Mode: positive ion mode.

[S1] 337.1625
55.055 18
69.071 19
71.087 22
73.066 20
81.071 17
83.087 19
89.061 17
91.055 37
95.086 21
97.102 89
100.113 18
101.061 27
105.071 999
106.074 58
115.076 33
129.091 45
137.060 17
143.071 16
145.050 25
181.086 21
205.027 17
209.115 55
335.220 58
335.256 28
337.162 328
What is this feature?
Likely formula C16H26O6 ([M+Na]+, ion C16H26NaO6+). Another ion of the same compound would help confirm this. Observed at 12.9 min.
Fragment ions: 337.162 = precursor; 209.115 = C10H18NaO3+; 129.091 = C7H13O2+; 105.071 = C8H9+; 97.102 = C7H13+

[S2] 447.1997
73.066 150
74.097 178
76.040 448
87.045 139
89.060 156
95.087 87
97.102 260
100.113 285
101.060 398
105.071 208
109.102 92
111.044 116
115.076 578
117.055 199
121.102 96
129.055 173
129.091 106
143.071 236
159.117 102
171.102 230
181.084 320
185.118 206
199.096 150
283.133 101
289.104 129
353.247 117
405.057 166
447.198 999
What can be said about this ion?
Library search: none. Formula: undetermined. Low-mass fragments fit 159.117 C12H15+, 121.102 C9H13+, 117.055 C5H9O3+, 109.102 C8H13+, 105.071 C8H9+, 101.060 C5H9O2+, 100.113 C6H14N+, 97.102 C7H13+, 95.087 C7H11+, 89.060 C4H9O2+, 87.045 C4H7O2+, 76.040 C2H6NO2+, 74.097 C4H12N+, 73.066 C4H9O+. Possible markers: 89.060 (polyethylene glycol unit). Observed at 12.9 min.

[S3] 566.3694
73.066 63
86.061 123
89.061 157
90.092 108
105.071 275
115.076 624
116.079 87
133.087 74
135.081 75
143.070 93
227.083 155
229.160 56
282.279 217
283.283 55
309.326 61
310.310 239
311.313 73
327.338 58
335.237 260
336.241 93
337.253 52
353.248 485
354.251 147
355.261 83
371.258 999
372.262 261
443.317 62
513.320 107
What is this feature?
Ion formula probably C31H52NO8+. Observed at 12.9 min.
Fragment ions: 513.320 = C31H45O6+ (2 H2O + NH3 lost); 443.317 = C28H43O4+; 371.258 = C24H35O3+; 310.310 = C20H40NO+; 282.279 = C18H36NO+; 229.160 = C16H21O+; 135.081 = C9H11O+; 115.076 = C6H11O2+; 105.071 = C8H9+; 73.066 = C4H9O+

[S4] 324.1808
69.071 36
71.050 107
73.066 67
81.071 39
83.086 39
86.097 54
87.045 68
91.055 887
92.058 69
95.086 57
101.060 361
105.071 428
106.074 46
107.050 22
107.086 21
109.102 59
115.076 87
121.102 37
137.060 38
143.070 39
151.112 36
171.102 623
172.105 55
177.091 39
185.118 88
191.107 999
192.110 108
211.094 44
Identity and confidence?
Ion formula probably C17H26NO5+. Observed at 12.9 min.
Fragment ions: 191.107 = C12H15O2+; 185.118 = C10H17O3+; 171.102 = C9H15O3+; 115.076 = C6H11O2+; 109.102 = C8H13+; 105.071 = C8H9+; 101.060 = C5H9O2+; 95.086 = C7H11+; 91.055 = C7H7+; 87.045 = C4H7O2+; 73.066 = C4H9O+; 71.050 = C4H7O+

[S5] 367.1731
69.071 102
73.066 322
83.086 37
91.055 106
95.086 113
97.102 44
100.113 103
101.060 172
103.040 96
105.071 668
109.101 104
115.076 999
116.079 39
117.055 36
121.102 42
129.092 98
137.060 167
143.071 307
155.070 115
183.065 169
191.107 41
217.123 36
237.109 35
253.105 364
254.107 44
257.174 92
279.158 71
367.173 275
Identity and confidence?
Likely formula C17H28O7 ([M+Na]+, ion C17H28NaO7+). Another ion of the same compound would help confirm this. Observed at 12.8 min.
Fragment ions: 367.173 = precursor; 279.158 = C14H24NaO4+ (C3H4O3 lost); 253.105 = C11H18NaO5+; 191.107 = C12H15O2+; 183.065 = C9H11O4+; 155.070 = C8H11O3+; 137.060 = C8H9O2+; 129.092 = C7H13O2+; 121.102 = C9H13+; 115.076 = C6H11O2+; 109.101 = C8H13+; 105.071 = C8H9+; 103.040 = C4H7O3+; 101.060 = C5H9O2+; 97.102 = C7H13+; 95.086 = C7H11+; 91.055 = C7H7+; 73.066 = C4H9O+; 69.071 = C5H9+

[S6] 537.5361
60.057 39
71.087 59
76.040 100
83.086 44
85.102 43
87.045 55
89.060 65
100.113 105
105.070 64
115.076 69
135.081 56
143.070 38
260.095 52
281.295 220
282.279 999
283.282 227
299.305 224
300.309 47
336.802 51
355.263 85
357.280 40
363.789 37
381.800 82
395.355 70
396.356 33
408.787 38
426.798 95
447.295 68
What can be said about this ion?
Ion formula probably C34H69N2O2+. Observed at 12.9 min.
Structure candidates for C34H68N2O2 [M+H]+, most likely first: N-[2-(hexadecanoylamino)ethyl]hexadecanamide, CCCCCCCCCCCCCCCC(=O)NCCNC(=O)CCCCCCCCCCCCCCC (0.30); 2-hexyl-N-[2-(2-hexyldecanoylamino)ethyl]decanamide, CCCCCCCCC(CCCCCC)C(=O)NCCNC(=O)C(CCCCCC)CCCCCCCC (0.04); something else (0.66)
Fragment ions: 299.305 = C18H39N2O+; 282.279 = C18H36NO+; 281.295 = C18H37N2+; 135.081 = C9H11O+; 115.076 = C6H11O2+; 105.070 = C8H9+; 100.113 = C6H14N+; 87.045 = C4H7O2+; 85.102 = C6H13+; 83.086 = C6H11+; 76.040 = C2H6NO2+; 71.087 = C5H11+

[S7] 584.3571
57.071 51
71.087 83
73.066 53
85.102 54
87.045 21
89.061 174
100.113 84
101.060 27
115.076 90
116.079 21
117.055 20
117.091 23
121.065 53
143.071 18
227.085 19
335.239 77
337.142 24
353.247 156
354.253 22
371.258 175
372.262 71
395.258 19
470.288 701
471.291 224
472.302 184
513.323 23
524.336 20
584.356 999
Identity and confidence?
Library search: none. Formula: undetermined. Low-mass fragments fit 100.113 C6H14N+, 89.061 C4H9O2+, 85.102 C6H13+, 73.066 C4H9O+, 71.087 C5H11+, 57.071 C4H9+. Possible markers: 89.061 (polyethylene glycol unit). Observed at 12.9 min.

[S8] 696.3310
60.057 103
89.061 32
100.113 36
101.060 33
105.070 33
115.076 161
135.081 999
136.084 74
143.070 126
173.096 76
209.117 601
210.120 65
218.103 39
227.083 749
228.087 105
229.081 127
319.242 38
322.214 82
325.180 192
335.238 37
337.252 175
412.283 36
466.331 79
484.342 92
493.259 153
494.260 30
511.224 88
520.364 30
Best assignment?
Likely formula C39H47ClO8 ([M+NH4]+, ion C39H51ClNO8+). Class: Benzene and substituted derivatives. Observed at 12.9 min.
Structure candidates for C39H47ClO8 [M+NH4]+, most likely first: CC(C)(c1ccc(OCC(O)CO)cc1)c1ccc(OCC(O)COc2ccc(C(C)(C)c3ccc(OCC(O)CCl)cc3)cc2)cc1 (in silico) (0.21); something else (0.79)
Fragment ions: 511.224 = C30H36ClO5+; 466.331 = C30H44NO3+; 322.214 = C16H33ClNO3+; 227.083 = C12H16ClO2+; 209.117 = C12H17O3+; 173.096 = C12H13O+; 135.081 = C9H11O+; 115.076 = C6H11O2+

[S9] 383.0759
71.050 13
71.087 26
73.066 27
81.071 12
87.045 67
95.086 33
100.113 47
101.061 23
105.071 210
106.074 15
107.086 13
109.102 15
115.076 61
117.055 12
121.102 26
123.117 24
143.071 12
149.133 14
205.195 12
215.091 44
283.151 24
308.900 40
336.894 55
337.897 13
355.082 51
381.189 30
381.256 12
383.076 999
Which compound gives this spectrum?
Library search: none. Formula: undetermined. Precursor loses CO to 355.082. Low-mass fragments fit 149.133 C11H17+, 123.117 C9H15+, 121.102 C9H13+, 117.055 C5H9O3+, 109.102 C8H13+, 107.086 C8H11+, 105.071 C8H9+, 101.061 C5H9O2+, 100.113 C6H14N+, 95.086 C7H11+, 87.045 C4H7O2+, 81.071 C6H9+, 73.066 C4H9O+, 71.087 C5H11+, 71.050 C4H7O+. Observed at 12.7 min.

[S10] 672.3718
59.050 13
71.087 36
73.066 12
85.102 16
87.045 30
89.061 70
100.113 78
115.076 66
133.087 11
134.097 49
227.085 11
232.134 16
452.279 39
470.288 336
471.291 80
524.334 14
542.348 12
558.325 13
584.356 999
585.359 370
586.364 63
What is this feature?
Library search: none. Formula: undetermined. Low-mass fragments fit 100.113 C6H14N+, 89.061 C4H9O2+. Observed at 12.7 min.

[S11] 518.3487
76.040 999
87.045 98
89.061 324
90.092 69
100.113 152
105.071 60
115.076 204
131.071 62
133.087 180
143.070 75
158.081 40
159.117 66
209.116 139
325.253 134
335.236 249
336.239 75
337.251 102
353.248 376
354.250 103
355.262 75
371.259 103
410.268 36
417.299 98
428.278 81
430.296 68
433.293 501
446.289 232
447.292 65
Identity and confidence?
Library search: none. Formula: undetermined. Low-mass fragments fit 159.117 C12H15+, 105.071 C8H9+, 100.113 C6H14N+, 90.092 C4H12NO+, 89.061 C4H9O2+, 87.045 C4H7O2+, 76.040 C2H6NO2+. Possible markers: 89.061 (polyethylene glycol unit). Observed at 12.9 min.

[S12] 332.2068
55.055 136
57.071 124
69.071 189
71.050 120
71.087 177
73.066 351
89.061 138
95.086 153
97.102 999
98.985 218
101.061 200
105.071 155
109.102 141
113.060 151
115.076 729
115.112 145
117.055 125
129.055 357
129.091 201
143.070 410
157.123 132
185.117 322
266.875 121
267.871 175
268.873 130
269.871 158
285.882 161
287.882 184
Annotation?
Likely formula C16H26O6 ([M+NH4]+, ion C16H30NO6+). Observed at 12.8 min.
Fragment ions: 185.117 = C10H17O3+; 157.123 = C9H17O2+; 129.091 = C7H13O2+; 129.055 = C6H9O3+; 117.055 = C5H9O3+; 115.112 = C7H15O+; 115.076 = C6H11O2+; 113.060 = C6H9O2+; 109.102 = C8H13+; 105.071 = C8H9+; 101.061 = C5H9O2+; 97.102 = C7H13+; 95.086 = C7H11+; 89.061 = C4H9O2+; 73.066 = C4H9O+; 71.087 = C5H11+; 71.050 = C4H7O+; 69.071 = C5H9+; 57.071 = C4H9+; 55.055 = C4H7+

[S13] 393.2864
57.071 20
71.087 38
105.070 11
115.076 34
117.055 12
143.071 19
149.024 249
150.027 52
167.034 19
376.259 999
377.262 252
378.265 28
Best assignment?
Ion formula probably C21H37N4O3+. Observed at 12.8 min.
Structure candidates for C21H33N3O3 [M+NH4]+, most likely first: CC(C)(C)C(=O)Nc1cc(NC(=O)C(C)(C)C)cc(NC(=O)C(C)(C)C)c1 (0.25); something else (0.75)
Fragment ions: 376.259 = C21H34N3O3+ (NH3 lost); 149.024 = C8H5O3+

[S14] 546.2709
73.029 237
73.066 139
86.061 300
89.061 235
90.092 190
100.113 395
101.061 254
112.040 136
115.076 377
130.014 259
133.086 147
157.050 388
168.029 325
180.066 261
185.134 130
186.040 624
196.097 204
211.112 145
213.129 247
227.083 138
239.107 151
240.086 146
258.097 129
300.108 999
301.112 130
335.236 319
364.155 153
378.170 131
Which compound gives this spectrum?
Likely formula C29H39NO9 ([M+H]+, ion C29H40NO9+). A better scan would help confirm this. Observed at 12.9 min.
Fragment ions: 378.170 = C20H26O7+•; 364.155 = C19H24O7+•; 300.108 = C13H18NO7+; 258.097 = C11H16NO6+; 240.086 = C11H14NO5+; 239.107 = C16H15O2+; 213.129 = C15H17O+; 211.112 = C15H15O+; 196.097 = C10H14NO3+; 186.040 = C7H8NO5+; 185.134 = C14H17+; 180.066 = C9H10NO3+; 168.029 = C7H6NO4+; 157.050 = C7H9O4+; 133.086 = C6H13O3+; 130.014 = C4H4NO4+; 115.076 = C6H11O2+; 112.040 = C5H6NO2+; 101.061 = C5H9O2+; 100.113 = C6H14N+; 90.092 = C4H12NO+; 89.061 = C4H9O2+; 86.061 = C4H8NO+; 73.066 = C4H9O+; 73.029 = C3H5O2+

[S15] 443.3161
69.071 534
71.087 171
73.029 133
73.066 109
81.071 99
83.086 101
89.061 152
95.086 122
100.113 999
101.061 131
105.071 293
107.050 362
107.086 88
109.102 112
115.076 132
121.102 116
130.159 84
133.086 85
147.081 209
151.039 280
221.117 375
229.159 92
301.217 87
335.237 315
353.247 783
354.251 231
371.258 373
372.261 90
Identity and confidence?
Ion formula probably C28H43O4+. Class: Steroids and steroid derivatives. A better scan would help confirm this. Observed at 12.9 min.
Fragment ions: 371.258 = C24H35O3+ (C4H8O lost); 353.247 = C24H33O2+ (C4H10O2 lost); 301.217 = C20H29O2+; 229.159 = C16H21O+; 221.117 = C13H17O3+; 151.039 = C8H7O3+; 147.081 = C10H11O+; 121.102 = C9H13+; 115.076 = C6H11O2+; 109.102 = C8H13+; 107.086 = C8H11+; 107.050 = C7H7O+; 105.071 = C8H9+; 101.061 = C5H9O2+; 95.086 = C7H11+; 83.086 = C6H11+; 81.071 = C6H9+; 73.066 = C4H9O+; 73.029 = C3H5O2+; 71.087 = C5H11+; 69.071 = C5H9+

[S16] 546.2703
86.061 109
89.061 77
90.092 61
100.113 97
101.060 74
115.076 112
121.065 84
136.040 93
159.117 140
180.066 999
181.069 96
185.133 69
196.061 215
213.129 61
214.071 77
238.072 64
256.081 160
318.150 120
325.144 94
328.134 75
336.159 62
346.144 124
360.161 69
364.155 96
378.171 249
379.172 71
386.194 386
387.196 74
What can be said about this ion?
Likely formula C29H39NO9 ([M+H]+, ion C29H40NO9+). Observed at 12.7 min.
Fragment ions: 386.194 = C19H30O8+•; 378.171 = C20H26O7+•; 346.144 = C19H22O6+•; 325.144 = C20H21O4+; 256.081 = C11H14NO6+; 238.072 = C11H12NO5+; 214.071 = C9H12NO5+; 213.129 = C15H17O+; 196.061 = C9H10NO4+; 185.133 = C14H17+; 180.066 = C9H10NO3+; 159.117 = C12H15+; 136.040 = C7H6NO2+; 121.065 = C8H9O+; 115.076 = C6H11O2+; 101.060 = C5H9O2+; 100.113 = C6H14N+; 90.092 = C4H12NO+; 89.061 = C4H9O2+; 86.061 = C4H8NO+

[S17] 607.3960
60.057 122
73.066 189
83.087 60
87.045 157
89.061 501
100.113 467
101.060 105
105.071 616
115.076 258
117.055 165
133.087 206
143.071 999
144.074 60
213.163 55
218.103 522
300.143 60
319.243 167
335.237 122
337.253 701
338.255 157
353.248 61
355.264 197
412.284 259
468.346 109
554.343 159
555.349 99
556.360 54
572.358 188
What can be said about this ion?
Ion formula probably C33H55N2O8+. Observed at 12.8 min.
Fragment ions: 572.358 = C33H50NO7+ (H2O + NH3 lost); 555.349 = C32H47N2O6+ (CH8O2 lost); 412.284 = C26H38NO3+; 355.264 = C24H35O2+; 353.248 = C24H33O2+; 337.253 = C24H33O+; 319.243 = C24H31+; 300.143 = C14H22NO6+; 218.103 = C9H16NO5+; 213.163 = C16H21+; 117.055 = C5H9O3+; 115.076 = C6H11O2+; 105.071 = C8H9+; 101.060 = C5H9O2+; 100.113 = C6H14N+; 87.045 = C4H7O2+; 83.087 = C6H11+; 73.066 = C4H9O+

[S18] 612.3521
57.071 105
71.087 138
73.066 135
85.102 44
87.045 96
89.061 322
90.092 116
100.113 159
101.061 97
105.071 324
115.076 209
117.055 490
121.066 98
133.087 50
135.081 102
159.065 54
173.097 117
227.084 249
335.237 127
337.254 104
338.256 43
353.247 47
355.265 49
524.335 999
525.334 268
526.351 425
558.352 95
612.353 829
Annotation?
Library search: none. Tentative formulas, best first: C28H55NO11P+ (score 0.36, explains 100%); C35H50NO8+ (score 0.23, explains 94%). Precursor loses C3H2O3 to 526.351. Low-mass fragments fit 135.081 C9H11O+, 121.066 C8H9O+, 117.055 C5H9O3+, 105.071 C8H9+, 101.061 C5H9O2+, 100.113 C6H14N+, 90.092 C4H12NO+, 89.061 C4H9O2+, 87.045 C4H7O2+, 73.066 C4H9O+, 71.087 C5H11+, 57.071 C4H9+. Possible markers: 89.061 (polyethylene glycol unit). Observed at 12.9 min.

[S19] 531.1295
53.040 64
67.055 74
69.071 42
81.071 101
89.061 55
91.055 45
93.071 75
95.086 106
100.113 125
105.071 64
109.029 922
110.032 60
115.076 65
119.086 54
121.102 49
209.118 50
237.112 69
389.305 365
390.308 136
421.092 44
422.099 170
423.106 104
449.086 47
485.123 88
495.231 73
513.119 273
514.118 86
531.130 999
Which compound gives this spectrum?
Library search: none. Formula: undetermined. Precursor loses H2O to 513.119. Low-mass fragments fit 121.102 C9H13+, 119.086 C9H11+, 105.071 C8H9+, 100.113 C6H14N+, 95.086 C7H11+, 93.071 C7H9+, 89.061 C4H9O2+, 81.071 C6H9+, 67.055 C5H7+, 53.040 C4H5+. Observed at 12.8 min.

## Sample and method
Species: Fusarium fujikuroi
Acquired on: Q Exactive
Run details: medium: high-nitrogen ICI medium (60 mM NH4NO3); material: culture extract; treatment: conditioned medium of R. solanacearum ΔrmyA mutant (no ralsolamycin)
Title: Fusarium
Tags: Co-Culture 10% ICI 100% ICI
